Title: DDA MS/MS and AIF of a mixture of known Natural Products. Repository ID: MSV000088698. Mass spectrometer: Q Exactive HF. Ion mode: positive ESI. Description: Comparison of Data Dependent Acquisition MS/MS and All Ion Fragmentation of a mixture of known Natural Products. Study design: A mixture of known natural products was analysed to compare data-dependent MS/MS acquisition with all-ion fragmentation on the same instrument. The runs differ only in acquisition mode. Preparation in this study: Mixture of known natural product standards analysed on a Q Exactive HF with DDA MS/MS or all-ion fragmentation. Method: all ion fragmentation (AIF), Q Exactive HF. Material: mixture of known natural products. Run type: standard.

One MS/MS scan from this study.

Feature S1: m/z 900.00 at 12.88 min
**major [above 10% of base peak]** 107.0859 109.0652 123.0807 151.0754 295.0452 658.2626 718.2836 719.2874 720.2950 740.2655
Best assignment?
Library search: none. No confident formula. Fragments with one fitting formula: 151.0754 C9H11O2+, 123.0807 C8H11O+, 109.0652 C7H9O+, 107.0859 C8H11+.
